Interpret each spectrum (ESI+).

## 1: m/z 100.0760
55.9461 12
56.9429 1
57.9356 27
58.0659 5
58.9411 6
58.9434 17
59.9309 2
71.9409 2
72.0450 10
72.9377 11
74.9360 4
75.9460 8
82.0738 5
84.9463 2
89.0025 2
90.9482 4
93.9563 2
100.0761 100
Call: Ion formula probably C5H10NO+. This ion alone may not settle the call. tR 142 s.

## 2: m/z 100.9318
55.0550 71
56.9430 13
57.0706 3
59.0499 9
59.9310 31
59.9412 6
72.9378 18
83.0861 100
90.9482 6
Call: Mass differences fit CO to 72.9378, CO2 to 56.9430. Formula: undetermined. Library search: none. tR 142 s.

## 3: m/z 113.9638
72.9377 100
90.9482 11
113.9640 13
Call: Reads as inorganic or metal-containing ion. tR 143 s.

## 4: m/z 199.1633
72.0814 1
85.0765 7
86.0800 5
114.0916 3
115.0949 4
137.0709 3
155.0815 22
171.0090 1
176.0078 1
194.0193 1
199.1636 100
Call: Ion formula C10H20N3O+; adduct and structure open. The selected precursor is its M+1 isotope peak. tR 143 s.

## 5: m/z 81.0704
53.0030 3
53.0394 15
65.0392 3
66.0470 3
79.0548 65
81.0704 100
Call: Mass differences fit C2H4 to 53.0394. By mass alone: 79.0548 C6H7+. Formula: undetermined. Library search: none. tR 143 s.

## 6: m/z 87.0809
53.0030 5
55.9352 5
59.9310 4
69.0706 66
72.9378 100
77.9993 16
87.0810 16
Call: Mass differences fit H2O to 69.0706. By mass alone: 69.0706 C5H9+. Formula: undetermined. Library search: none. tR 144 s.

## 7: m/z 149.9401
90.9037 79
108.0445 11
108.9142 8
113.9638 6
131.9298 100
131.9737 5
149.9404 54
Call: Reads as inorganic or metal-containing ion. tR 144 s.

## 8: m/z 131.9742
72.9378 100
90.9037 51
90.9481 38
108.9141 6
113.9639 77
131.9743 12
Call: Probably not a sample metabolite as such: iron adduct ion, FeC2H6NO2+. tR 144 s.

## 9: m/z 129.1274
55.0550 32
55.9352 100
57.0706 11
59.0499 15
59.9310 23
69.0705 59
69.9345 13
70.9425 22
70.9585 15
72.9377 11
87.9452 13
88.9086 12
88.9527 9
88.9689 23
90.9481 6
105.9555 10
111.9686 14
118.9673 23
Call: Ion C8H17O+, likely [M+H]+ of C8H16O; structure open. tR 146 s.

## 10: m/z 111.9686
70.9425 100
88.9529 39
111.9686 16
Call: Reads as inorganic or metal-containing ion. tR 149 s.

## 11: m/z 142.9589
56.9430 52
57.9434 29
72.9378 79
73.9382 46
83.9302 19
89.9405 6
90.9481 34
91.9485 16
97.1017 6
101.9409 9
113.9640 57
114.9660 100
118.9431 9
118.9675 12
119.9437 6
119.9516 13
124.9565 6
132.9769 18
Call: Reads as inorganic or metal-containing ion. tR 149 s.

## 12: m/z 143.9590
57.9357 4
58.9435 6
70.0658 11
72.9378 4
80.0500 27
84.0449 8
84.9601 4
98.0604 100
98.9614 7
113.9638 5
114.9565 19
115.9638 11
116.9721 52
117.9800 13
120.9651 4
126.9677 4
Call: Reads as inorganic or metal-containing ion. tR 149 s.

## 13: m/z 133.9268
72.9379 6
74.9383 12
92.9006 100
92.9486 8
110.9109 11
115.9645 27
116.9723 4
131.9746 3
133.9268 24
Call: Reads as inorganic or metal-containing ion. tR 149 s.

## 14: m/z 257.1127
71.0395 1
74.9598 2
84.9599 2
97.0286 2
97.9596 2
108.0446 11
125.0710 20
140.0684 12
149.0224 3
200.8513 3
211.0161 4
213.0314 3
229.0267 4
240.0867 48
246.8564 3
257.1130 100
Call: Ion formula probably C11H17N2O5+. This spectrum alone may not be enough to confirm it. tR 149 s.
Chance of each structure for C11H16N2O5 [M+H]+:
  1-(beta-Ribofuranosyl)-1,4-dihydronicotinamide, NC(=O)C1=CN(C2OC(CO)C(O)C2O)C=CC1 0.25
  O=C(NC1OC(CO)C(O)C1O)C1C=NC=CC1 0.04
  none of these 0.71
Peak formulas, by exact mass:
  97.0286 = C5H5O2+
  108.0446 = C6H6NO+
  125.0710 = C6H9N2O+
  240.0867 = C11H14NO5+ (loss of NH3)
  257.1130 = C11H17N2O5+ precursor

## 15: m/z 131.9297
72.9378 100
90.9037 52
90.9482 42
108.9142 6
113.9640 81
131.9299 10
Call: Reads as inorganic or metal-containing ion. tR 150 s.

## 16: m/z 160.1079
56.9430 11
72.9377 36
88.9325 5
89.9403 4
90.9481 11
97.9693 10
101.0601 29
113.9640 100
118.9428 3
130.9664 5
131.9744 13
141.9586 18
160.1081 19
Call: Reads as inorganic or metal-containing ion. tR 150 s.

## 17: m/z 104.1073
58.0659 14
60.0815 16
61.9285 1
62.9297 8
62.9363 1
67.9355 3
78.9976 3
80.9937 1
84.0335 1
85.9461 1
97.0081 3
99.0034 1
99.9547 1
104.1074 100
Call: Tentatively Choline, C[N+](C)(C)CCO or a related isomer (C5H14NO, [M]+). Class: Organonitrogen compounds. tR 151 s.
Chance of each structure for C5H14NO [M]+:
  Choline, C[N+](C)(C)CCO 0.44
  none of these 0.56
Peak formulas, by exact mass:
  58.0659 = C3H8N+ (loss of C2H6O)
  60.0815 = C3H10N+ (loss of C2H4O)
  104.1074 = C5H14NO+ precursor

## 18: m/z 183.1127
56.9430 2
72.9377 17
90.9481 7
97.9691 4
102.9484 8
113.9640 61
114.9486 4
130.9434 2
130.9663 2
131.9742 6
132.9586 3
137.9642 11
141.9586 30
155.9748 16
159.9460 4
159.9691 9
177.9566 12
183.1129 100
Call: Reads as inorganic or metal-containing ion. tR 151 s.

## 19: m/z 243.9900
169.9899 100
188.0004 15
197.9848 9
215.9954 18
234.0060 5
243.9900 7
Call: Mass differences fit CO to 215.9954, C2H2O3 to 169.9899. Formula: undetermined. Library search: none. tR 152 s.

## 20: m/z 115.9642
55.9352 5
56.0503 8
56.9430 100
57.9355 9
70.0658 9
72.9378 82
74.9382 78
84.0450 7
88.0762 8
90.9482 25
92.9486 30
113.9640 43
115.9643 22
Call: Reads as inorganic or metal-containing ion. tR 152 s.

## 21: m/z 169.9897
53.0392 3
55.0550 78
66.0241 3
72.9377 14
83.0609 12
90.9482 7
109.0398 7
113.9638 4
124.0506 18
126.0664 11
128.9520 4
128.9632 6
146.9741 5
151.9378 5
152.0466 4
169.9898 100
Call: Formula: undetermined. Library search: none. tR 152 s.

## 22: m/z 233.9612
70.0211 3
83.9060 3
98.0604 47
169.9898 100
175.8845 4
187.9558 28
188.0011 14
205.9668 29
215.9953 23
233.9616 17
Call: Mass differences fit CO to 205.9668, CH2O2 to 187.9558. Formula: undetermined. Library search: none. tR 153 s.

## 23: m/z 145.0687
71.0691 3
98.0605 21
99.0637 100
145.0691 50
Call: Ion formula C6H10NO3+; adduct and structure open. The selected precursor is its M+1 isotope peak. tR 153 s.

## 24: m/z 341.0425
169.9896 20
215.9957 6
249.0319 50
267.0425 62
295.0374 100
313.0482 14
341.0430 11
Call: Mass differences fit CO to 313.0482, CH2O2 to 295.0374, C2H2O3 to 267.0425. Formula: undetermined. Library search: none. tR 154 s.

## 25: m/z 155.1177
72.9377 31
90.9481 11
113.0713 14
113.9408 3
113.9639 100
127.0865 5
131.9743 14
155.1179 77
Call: Ion formula C8H15N2O+; adduct and structure open. This scan alone may not settle the call. Some main peaks are unassigned, so the spectrum may be mixed. tR 154 s.

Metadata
Sample origin: Caenorhabditis elegans
Instrument: Q Exactive HF
Run details: method: MS2 acquisition: top5; material: worm body (endo-metabolome); genotype: wild type (N2)
Study: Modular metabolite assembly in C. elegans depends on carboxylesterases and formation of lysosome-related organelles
